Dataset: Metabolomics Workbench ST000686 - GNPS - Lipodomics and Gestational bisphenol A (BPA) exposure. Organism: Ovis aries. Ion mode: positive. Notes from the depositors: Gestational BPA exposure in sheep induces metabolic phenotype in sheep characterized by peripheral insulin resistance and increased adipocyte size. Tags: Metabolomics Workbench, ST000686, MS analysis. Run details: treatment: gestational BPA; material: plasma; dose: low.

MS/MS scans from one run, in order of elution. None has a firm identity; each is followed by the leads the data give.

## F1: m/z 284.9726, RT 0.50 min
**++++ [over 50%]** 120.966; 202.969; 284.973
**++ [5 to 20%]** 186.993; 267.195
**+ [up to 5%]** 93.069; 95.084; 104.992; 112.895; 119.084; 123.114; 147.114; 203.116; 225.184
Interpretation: Reads as inorganic or metal-containing ion.

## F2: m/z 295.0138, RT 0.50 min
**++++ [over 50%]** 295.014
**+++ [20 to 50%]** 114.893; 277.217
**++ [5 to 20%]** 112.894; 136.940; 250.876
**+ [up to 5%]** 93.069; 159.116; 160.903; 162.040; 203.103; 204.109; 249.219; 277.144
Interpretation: Reads as inorganic or metal-containing ion.

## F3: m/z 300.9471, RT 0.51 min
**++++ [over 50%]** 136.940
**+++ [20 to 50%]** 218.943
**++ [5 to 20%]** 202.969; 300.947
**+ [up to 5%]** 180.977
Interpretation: Reads as inorganic or metal-containing ion.

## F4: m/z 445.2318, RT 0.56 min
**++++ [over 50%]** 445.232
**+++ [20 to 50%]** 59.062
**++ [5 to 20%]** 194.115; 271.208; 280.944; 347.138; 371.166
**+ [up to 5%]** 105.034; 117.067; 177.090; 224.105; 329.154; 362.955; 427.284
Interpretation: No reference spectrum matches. No confident formula.

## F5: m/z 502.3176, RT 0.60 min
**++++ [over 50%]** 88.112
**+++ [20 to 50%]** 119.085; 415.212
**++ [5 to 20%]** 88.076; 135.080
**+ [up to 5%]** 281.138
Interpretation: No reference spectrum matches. Ranked ion formulas (unconfirmed): C29H44NO6+ (score 0.70, explains 93%). Under C29H44NO6+: peaks explained: 415.212 C24H31O6+, 281.138 C15H21O5+, 135.080 C9H11O+, 119.085 C9H11+.

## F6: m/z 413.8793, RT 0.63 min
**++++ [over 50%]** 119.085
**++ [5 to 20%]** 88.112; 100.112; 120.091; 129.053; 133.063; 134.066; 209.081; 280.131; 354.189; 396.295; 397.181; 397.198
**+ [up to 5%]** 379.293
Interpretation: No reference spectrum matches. No confident formula. Low-mass fragments fit 100.112 C6H14N+, 88.112 C5H14N+.

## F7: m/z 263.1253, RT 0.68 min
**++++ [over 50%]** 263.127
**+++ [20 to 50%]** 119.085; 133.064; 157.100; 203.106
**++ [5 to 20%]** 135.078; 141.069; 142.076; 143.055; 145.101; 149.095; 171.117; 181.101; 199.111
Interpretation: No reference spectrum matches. No confident formula. Low-mass fragments fit 145.101 C11H13+, 119.085 C9H11+.

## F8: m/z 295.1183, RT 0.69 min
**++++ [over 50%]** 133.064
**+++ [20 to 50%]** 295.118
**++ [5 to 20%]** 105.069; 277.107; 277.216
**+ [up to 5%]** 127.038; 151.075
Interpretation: Composition C15H19O6+; not identified further. This scan alone may not settle the call.
Peaks:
  295.118 C15H19O6+ precursor
  277.107 C15H17O5+ (loss of H2O)
  151.075 C9H11O2+
  133.064 C9H9O+
  105.069 C8H9+

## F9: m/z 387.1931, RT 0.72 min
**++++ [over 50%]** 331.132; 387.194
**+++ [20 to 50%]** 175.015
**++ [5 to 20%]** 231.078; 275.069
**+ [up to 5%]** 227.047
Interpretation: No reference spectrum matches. Ranked ion formulas (unconfirmed): C19H32O6P+ (score 0.31, explains 89%).

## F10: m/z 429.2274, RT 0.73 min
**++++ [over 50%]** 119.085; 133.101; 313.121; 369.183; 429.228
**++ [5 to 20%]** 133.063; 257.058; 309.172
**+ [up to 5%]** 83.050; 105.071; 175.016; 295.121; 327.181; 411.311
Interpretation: Likely formula C25H32O6 ([M+H]+, ion C25H33O6+).
Peaks:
  429.228 C25H33O6+ precursor
  313.121 C22H17O2+
  133.101 C10H13+
  119.085 C9H11+
  105.071 C8H9+
  83.050 C5H7O+
Candidates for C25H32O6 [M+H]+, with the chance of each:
  0.12 Cc1ccc(C2OC3COC(c4ccc(C(C)C)cc4)OC3C(C(O)CO)O2)cc1C
  0.06 Cc1ccc(C2OCC3OC(c4ccc(C(C)C)cc4)OC(C(O)CO)C3O2)cc1C
  0.82 something else

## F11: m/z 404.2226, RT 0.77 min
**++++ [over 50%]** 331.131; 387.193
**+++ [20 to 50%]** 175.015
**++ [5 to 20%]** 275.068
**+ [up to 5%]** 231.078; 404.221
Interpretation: Reads as metal adduct ion.

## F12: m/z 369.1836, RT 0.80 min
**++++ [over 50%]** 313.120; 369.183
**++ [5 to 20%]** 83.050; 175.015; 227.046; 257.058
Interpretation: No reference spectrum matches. Ranked ion formulas (unconfirmed): C19H30O5P+ (score 0.57, explains 92%); C24H26NaO2+ (score 0.12, explains 92%). If right, neutral C19H29O5P, [M+H]+. Under C19H30O5P+: fragment formulas: 313.120 C15H22O5P+, 257.058 C11H14O5P+, 227.046 C10H12O4P+, 175.015 C6H8O4P+, 83.050 C5H7O+. Precursor loses C4H8 to 313.120.

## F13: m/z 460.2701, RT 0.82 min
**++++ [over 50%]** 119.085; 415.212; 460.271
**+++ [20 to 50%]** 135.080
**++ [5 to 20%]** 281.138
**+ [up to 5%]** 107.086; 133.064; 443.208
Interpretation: Best ion formula, uncertain: C26H38NO6+.
Peaks:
  460.271 C26H38NO6+ precursor
  415.212 C24H31O6+ (loss of C2H7N)
  281.138 C15H21O5+
  135.080 C9H11O+
  119.085 C9H11+

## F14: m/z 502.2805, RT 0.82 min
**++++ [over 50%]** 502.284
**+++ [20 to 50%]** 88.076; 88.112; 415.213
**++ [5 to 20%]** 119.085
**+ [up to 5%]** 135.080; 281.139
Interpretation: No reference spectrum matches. Ranked ion formulas (unconfirmed): C28H40NO7+ (score 0.60, explains 92%). Under C28H40NO7+: fragment formulas: 415.213 C24H31O6+, 281.139 C15H21O5+, 135.080 C9H11O+, 119.085 C9H11+, 88.112 C5H14N+, 88.076 C4H10NO+.

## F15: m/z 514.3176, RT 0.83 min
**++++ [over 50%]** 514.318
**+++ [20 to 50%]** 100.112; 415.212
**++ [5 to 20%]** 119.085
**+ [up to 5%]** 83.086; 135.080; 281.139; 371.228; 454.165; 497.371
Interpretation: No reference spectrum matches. Ranked ion formulas (unconfirmed): C30H44NO6+ (score 0.42, explains 86%). Low-mass fragments fit 119.085 C9H11+, 100.112 C6H14N+, 83.086 C6H11+.

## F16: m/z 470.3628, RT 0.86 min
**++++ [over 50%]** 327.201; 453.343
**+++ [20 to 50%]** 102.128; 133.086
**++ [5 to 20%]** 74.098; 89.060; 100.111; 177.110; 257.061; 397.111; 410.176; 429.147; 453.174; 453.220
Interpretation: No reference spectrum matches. No confident formula. Low-mass fragments fit 133.086 C6H13O3+, 102.128 C6H16N+, 100.111 C6H14N+, 89.060 C4H9O2+. Often a marker: 133.086 (polyethylene glycol unit), 89.060 (polyethylene glycol unit); isomers are possible.

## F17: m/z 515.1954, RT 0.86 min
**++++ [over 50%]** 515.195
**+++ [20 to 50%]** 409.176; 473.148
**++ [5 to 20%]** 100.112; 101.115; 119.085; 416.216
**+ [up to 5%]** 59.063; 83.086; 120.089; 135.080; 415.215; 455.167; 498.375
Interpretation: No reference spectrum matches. No confident formula. Precursor loses C3H6 to 473.148. Low-mass fragments fit 119.085 C9H11+, 100.112 C6H14N+.

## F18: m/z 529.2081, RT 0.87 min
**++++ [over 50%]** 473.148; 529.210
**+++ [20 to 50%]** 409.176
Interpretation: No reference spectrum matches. Ranked ion formulas (unconfirmed): C29H29N4O6+ (score 0.09, explains 100%).

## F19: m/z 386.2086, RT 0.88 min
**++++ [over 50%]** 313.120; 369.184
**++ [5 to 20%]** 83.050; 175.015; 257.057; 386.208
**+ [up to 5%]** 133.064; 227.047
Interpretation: Best ion formula, uncertain: C19H33NO5P+.
Peaks:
  386.208 C19H33NO5P+ precursor
  369.184 C19H30O5P+ (loss of NH3)
  313.120 C15H22O5P+ (loss of C4H11N)
  257.057 C11H14O5P+
  227.047 C10H12O4P+
  175.015 C6H8O4P+
  133.064 C9H9O+
  83.050 C5H7O+

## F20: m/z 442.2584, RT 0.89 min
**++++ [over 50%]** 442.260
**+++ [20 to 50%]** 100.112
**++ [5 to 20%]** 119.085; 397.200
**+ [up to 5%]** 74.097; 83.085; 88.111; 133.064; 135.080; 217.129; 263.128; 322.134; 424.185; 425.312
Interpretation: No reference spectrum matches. No confident formula. Precursor loses C2H7N to 397.200. Low-mass fragments fit 119.085 C9H11+, 100.112 C6H14N+, 88.111 C5H14N+, 83.085 C6H11+, 74.097 C4H12N+.

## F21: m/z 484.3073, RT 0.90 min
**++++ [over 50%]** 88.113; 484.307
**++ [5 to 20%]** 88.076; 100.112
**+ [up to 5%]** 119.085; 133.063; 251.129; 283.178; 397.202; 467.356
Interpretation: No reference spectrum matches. Ranked ion formulas (unconfirmed): C29H42NO5+ (score 0.62, explains 86%); C26H46NO5S+ (score 0.09, explains 86%). Under C29H42NO5+: main product ions: 397.202 C24H29O5+, 251.129 C14H19O4+, 133.063 C9H9O+, 119.085 C9H11+, 100.112 C6H14N+, 88.113 C5H14N+, 88.076 C4H10NO+.

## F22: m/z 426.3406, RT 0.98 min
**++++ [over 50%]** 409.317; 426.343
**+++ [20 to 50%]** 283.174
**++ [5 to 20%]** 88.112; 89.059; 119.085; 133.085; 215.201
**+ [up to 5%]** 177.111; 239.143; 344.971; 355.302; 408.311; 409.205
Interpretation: Likely formula C21H44O7 ([M+NH4]+, ion C21H48NO7+). Likely class: Organooxygen compounds.
Peaks:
  426.343 C21H48NO7+ precursor
  409.317 C21H45O7+ (loss of NH3)
  283.174 C12H27O7+
  215.201 C13H27O2+
  177.111 C8H17O4+
  133.085 C6H13O3+
  119.085 C9H11+
  89.059 C4H9O2+
Candidates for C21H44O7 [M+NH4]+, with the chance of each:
  0.45 CCCCCCCCCOCCOCCOCCOCCOCCOCCO
  0.55 something else

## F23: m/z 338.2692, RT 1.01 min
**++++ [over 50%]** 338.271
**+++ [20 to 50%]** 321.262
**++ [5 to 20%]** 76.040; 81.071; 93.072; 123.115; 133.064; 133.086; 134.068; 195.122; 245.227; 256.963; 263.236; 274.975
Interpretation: Composition C20H36NO3+; not identified further.

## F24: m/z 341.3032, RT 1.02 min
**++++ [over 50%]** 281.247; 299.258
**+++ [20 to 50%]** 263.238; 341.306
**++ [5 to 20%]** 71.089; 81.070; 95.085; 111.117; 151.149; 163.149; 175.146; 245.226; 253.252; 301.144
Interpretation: Likely formula C21H40O3 ([M+H]+, ion C21H41O3+).
Peaks:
  341.306 C21H41O3+ precursor
  299.258 C18H35O3+ (loss of C3H6)
  281.247 C18H33O2+ (loss of C3H8O)
  263.238 C18H31O+ (loss of C3H10O2)
  253.252 C17H33O+ (loss of C4H8O2)
  245.226 C18H29+ (loss of C3H12O3)
  163.149 C12H19+
  151.149 C11H19+
  111.117 C8H15+
  95.085 C7H11+
  81.070 C6H9+

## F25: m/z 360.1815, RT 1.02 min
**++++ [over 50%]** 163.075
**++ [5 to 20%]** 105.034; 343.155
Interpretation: Tentatively Di(propylene glycol) dibenzoate, CC(COCC(C)OC(=O)c1ccccc1)OC(=O)c1ccccc1 or a related isomer (C20H22O5, [M+NH4]+).
Peaks:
  343.155 C20H23O5+ (loss of NH3)
  163.075 C10H11O2+
  105.034 C7H5O+
Candidates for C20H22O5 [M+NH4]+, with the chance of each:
  0.29 Di(propylene glycol) dibenzoate, CC(COCC(C)OC(=O)c1ccccc1)OC(=O)c1ccccc1
  0.10 2-(2-benzoyloxypropoxy)propyl benzoate, CC(COC(=O)c1ccccc1)OCC(C)OC(=O)c1ccccc1
  0.08 2-(1-benzoyloxypropan-2-yloxy)propyl benzoate, CC(COC(=O)c1ccccc1)OC(C)COC(=O)c1ccccc1
  0.07 3-(3-benzoyloxypropoxy)propyl benzoate, O=C(OCCCOCCCOC(=O)c1ccccc1)c1ccccc1
  0.46 something else

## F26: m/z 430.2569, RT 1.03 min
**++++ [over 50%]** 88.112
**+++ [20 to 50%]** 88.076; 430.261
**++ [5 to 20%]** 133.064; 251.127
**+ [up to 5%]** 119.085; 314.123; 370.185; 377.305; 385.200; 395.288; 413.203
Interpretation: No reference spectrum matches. Ranked ion formulas (unconfirmed): C20H36N3O7+ (score 0.17, explains 73%). Low-mass fragments fit 88.112 C5H14N+, 88.076 C4H10NO+.

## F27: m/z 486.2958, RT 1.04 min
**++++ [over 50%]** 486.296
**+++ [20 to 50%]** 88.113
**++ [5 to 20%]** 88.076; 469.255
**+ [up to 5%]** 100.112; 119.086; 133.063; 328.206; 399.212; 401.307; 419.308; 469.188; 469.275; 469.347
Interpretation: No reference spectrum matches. No confident formula. Low-mass fragments fit 100.112 C6H14N+, 88.113 C5H14N+, 88.076 C4H10NO+.

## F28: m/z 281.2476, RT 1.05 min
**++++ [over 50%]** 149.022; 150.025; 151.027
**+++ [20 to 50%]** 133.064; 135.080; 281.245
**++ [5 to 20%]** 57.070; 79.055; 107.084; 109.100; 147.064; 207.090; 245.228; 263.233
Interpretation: Best ion formula, uncertain: C18H33O2+. This ion alone may not settle the call.

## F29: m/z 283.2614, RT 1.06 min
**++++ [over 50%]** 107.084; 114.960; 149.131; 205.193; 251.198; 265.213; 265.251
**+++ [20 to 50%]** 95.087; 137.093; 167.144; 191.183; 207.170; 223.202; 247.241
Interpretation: Composition C18H35O2+; not identified further. This scan alone may not settle the call.
